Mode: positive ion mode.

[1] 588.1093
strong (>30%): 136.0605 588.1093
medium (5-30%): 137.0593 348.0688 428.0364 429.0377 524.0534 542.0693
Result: Tentatively CCOC1OC(COP(=O)(O)OP(=O)(O)OCC2OC(n3cnc4c(N)ncnc43)C(O)C2O)C(O)C1O or a related isomer (C17H27N5O14P2, [M+H]+). Class: Purine nucleotides. Confidence 0.66. Retention 1.3 min.
Peaks:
- m/z 137.0593 C8H9O2+
- m/z 524.0534 C15H20N5O12P2+
- m/z 542.0693 C15H22N5O13P2+
- m/z 588.1093 C17H28N5O14P2+ precursor
Chance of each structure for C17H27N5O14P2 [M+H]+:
- CCOC1OC(COP(=O)(O)OP(=O)(O)OCC2OC(n3cnc4c(N)ncnc43)C(O)C2O)C(O)C1O, p=0.66
- something else, p=0.34

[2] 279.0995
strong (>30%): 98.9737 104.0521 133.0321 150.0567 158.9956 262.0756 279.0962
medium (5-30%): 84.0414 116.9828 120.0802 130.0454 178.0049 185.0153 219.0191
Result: Neutral losses: C5H7NO3 to 150.0567. Small ions: 120.0802 C8H10N+. Commonly read as 120.0802 (phenylalanine immonium), though other structures fit. Ranked ion formulas (unconfirmed): C10H19N2O5S+ (score 0.22, explains 51%). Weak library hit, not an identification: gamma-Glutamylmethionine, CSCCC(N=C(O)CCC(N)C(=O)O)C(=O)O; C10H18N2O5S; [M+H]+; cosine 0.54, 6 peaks. Retention 1.3 min.

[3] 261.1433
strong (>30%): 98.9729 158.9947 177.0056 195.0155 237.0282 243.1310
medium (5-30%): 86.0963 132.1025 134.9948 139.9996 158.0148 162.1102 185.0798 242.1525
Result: Ion formula probably C11H21N2O5+. This ion alone may not settle the call. Much of the strong signal is not assigned to this ion. Retention 1.3 min.

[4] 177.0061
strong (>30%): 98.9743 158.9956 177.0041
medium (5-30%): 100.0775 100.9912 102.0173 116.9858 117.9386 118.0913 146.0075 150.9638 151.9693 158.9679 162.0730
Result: Reads as inorganic or metal-containing ion. Confidence 0.80. Retention 1.3 min.

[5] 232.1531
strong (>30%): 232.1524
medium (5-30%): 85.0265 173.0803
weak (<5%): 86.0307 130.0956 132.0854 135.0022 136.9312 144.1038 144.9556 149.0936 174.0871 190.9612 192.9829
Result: The ion is C11H22NO4+. Retention 1.3 min.

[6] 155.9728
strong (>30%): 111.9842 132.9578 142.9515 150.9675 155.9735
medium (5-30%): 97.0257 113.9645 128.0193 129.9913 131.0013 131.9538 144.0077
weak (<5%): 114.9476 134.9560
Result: Reads as inorganic or metal-containing ion. Confidence 0.80. Retention 1.3 min.

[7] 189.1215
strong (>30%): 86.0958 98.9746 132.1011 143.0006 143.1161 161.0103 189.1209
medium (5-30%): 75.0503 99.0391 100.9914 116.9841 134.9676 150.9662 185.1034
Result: Ion formula probably C8H17N2O3+. This scan alone may not settle the call. Retention 1.3 min.

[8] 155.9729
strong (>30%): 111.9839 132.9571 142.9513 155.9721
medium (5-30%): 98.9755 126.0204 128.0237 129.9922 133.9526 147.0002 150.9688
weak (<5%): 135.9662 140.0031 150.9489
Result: Reads as inorganic or metal-containing ion. Confidence 0.80. Retention 1.3 min.

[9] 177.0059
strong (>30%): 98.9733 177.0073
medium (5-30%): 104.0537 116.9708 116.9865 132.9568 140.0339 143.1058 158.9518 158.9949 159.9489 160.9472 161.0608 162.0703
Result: Reads as inorganic or metal-containing ion. This scan alone may not settle the call. Confidence 0.78. Retention 1.3 min.

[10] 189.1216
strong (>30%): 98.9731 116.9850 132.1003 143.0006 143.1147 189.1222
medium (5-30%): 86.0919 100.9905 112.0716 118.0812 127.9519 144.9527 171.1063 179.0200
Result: Ion formula probably C8H17N2O3+. This scan alone may not settle the call. Retention 1.3 min.

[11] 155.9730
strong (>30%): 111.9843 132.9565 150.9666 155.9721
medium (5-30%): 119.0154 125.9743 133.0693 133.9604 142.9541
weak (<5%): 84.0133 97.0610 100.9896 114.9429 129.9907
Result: Reads as inorganic or metal-containing ion. Confidence 0.80. Retention 1.4 min.

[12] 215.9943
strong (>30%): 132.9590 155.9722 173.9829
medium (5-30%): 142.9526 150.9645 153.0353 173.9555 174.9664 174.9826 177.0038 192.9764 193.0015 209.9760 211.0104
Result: Reads as inorganic or metal-containing ion. Confidence 0.80. Retention 1.4 min.

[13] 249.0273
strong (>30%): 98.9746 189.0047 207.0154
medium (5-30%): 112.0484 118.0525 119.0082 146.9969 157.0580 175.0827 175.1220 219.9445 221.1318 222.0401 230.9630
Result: Neutral losses: C2H2O to 207.0154, C2H4O2 to 189.0047. Formula: undetermined. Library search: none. Retention 1.4 min.

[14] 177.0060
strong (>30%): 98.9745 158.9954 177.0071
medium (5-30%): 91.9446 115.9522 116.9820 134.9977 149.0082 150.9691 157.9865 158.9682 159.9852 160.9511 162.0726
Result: Reads as inorganic or metal-containing ion. Confidence 0.80. Retention 1.4 min.

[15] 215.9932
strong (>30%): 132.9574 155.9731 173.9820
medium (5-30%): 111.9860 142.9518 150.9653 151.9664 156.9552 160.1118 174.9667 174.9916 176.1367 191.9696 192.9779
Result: Reads as inorganic or metal-containing ion. Confidence 0.80. Retention 1.4 min.

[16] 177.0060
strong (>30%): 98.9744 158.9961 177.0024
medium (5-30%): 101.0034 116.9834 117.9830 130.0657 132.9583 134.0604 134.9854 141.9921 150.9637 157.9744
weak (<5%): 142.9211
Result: Reads as inorganic or metal-containing ion. Confidence 0.80. Retention 1.4 min.

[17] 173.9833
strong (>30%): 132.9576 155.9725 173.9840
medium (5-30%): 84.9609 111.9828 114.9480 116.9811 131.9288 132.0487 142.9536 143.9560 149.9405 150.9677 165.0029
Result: Ion formula probably C3H3ClFN3NaO+. This scan alone may not settle the call. Confidence 0.76. Retention 1.4 min.
Peaks:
- m/z 155.9725 C3HClFN3Na+
- m/z 173.9840 C3H3ClFN3NaO+ precursor

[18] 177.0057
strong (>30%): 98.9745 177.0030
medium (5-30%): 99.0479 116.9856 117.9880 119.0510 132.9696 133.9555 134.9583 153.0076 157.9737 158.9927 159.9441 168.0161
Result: Reads as inorganic or metal-containing ion. Confidence 0.80. Retention 1.4 min.

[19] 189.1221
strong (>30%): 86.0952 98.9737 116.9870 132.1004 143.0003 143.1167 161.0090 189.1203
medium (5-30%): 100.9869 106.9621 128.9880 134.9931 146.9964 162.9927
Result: Neutral losses: CH2O2 to 143.1167. Small ions: 86.0952 C5H12N+. Commonly read as 86.0952 (leucine or isoleucine immonium), though other structures fit. Formula: undetermined. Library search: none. Retention 1.4 min.

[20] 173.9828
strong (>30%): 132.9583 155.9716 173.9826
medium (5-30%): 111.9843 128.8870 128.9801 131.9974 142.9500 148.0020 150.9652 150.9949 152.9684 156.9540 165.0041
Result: Ion formula probably C3H3ClFN3NaO+. This scan alone may not settle the call. Retention 1.4 min.

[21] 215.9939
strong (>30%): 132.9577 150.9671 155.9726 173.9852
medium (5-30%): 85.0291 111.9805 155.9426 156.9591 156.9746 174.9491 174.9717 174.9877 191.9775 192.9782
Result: Reads as inorganic or metal-containing ion. Confidence 0.80. Retention 1.4 min.

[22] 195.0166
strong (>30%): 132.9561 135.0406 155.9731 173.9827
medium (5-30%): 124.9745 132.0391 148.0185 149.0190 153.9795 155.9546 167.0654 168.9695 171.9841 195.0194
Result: Reads as inorganic or metal-containing ion. This scan alone may not settle the call. Confidence 0.77. Retention 1.4 min.

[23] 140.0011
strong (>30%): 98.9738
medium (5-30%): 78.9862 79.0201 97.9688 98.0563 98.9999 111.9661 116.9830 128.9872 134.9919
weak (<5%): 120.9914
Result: Probably not a sample metabolite as such: calcium adduct ion, CaC4H6NO2+. Confidence 0.67. Retention 1.4 min.

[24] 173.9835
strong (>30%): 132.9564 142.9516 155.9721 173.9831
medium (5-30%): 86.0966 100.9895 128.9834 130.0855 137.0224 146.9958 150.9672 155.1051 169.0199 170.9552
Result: Ion formula probably C5H4NO4S+. This scan alone may not settle the call. Retention 1.5 min.

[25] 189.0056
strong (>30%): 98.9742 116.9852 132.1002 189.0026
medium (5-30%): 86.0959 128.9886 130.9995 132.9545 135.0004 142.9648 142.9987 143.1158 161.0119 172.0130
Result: Ion C6H6ClN2O3+, likely [M+H]+ of C6H5ClN2O3; structure open. This scan alone may not settle the call. Confidence 0.72. Retention 1.5 min.
Peaks:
- m/z 98.9742 C3ClN2+
- m/z 116.9852 C3H2ClN2O+
- m/z 130.9995 C4H4ClN2O+
- m/z 142.9987 C5H4ClN2O+

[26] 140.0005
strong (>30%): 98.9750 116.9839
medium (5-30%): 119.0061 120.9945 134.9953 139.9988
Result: Reads as inorganic or metal-containing ion. Confidence 0.80. Retention 1.5 min.

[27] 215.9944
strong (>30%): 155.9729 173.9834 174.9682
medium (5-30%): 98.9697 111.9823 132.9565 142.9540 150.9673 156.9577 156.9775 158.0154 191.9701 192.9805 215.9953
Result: Reads as inorganic or metal-containing ion. Confidence 0.80. Retention 1.5 min.

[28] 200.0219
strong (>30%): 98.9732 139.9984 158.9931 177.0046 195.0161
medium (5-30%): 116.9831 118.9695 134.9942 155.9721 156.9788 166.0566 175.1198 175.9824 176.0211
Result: Probably not a sample metabolite as such: calcium adduct ion, CaC6H10NO4+. Confidence 0.97. Retention 1.5 min.

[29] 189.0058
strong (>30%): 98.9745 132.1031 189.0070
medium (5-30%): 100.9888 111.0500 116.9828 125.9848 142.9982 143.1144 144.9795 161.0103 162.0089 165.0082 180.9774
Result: Ion formula probably C6H6ClN2O3+. This scan alone may not settle the call. Retention 1.5 min.

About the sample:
Organism: Mus musculus
Mass spectrometer: maXis
Health: autism spectrum disorder model
Project: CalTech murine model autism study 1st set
